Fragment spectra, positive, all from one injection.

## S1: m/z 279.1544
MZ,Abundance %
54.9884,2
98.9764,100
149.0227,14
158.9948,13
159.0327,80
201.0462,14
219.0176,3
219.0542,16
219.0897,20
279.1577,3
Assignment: Probably not a sample metabolite as such: calcium adduct ion, CaC10H27N2O4+. It comes off at 6 s.

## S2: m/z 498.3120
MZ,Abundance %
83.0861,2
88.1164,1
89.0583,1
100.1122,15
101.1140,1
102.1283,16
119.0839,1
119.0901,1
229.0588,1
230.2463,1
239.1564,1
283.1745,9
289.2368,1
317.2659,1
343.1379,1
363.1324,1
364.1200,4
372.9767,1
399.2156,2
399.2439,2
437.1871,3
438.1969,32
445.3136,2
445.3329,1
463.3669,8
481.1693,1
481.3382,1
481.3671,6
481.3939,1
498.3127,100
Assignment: Small ions: 102.1283 C6H16N+, 100.1122 C6H14N+, 83.0861 C6H11+. No formula scored well. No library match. It comes off at 49 s.

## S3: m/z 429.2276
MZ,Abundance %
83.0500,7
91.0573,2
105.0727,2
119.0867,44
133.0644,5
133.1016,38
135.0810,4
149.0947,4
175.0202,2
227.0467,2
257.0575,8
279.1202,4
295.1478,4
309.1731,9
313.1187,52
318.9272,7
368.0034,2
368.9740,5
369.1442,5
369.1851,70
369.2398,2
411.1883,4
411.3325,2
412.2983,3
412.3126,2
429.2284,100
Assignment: Small ions: 135.0810 C9H11O+, 133.1016 C10H13+, 119.0867 C9H11+, 83.0500 C5H7O+. No formula scored well. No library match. It comes off at 44 s.

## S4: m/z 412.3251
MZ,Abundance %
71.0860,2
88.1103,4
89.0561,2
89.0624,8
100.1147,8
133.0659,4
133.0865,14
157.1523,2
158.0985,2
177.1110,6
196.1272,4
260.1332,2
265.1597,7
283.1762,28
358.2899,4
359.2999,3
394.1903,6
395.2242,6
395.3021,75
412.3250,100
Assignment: Neutral losses: NH3 to 395.3021. Small ions: 133.0865 C6H13O3+. No formula scored well. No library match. It comes off at 43 s.

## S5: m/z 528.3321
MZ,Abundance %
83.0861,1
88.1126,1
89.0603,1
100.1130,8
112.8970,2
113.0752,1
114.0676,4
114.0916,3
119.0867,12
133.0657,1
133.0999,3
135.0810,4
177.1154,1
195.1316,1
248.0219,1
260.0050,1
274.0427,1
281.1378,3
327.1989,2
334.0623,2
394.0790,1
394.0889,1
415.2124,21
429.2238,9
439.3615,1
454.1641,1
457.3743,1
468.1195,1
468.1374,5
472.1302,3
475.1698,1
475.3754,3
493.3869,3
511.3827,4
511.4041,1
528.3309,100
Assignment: Small ions: 135.0810 C9H11O+, 119.0867 C9H11+, 100.1130 C6H14N+. No formula scored well. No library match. It comes off at 45 s.

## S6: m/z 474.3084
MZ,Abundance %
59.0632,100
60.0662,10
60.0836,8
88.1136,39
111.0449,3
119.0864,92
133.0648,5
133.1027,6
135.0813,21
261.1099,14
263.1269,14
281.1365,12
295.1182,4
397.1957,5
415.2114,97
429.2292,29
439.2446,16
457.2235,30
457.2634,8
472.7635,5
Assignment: Small ions: 135.0813 C9H11O+, 119.0864 C9H11+. No formula scored well. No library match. It comes off at 47 s.

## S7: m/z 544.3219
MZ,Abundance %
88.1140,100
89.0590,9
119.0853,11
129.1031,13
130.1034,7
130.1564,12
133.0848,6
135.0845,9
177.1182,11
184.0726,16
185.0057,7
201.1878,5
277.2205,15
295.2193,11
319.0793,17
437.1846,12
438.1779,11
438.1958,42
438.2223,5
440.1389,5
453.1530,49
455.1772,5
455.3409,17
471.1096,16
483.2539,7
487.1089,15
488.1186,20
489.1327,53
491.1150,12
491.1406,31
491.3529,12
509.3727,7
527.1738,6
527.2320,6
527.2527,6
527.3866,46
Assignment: Small ions: 129.1031 C6H13N2O+, 119.0853 C9H11+. No formula scored well. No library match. It comes off at 47 s.

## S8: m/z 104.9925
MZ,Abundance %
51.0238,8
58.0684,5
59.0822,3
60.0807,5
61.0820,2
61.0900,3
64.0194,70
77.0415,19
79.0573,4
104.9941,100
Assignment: No formula scored well. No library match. It comes off at 26 s.

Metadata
Organism: Rattus norvegicus
Method: RP LC-QTOF
Material: plasma
Dataset: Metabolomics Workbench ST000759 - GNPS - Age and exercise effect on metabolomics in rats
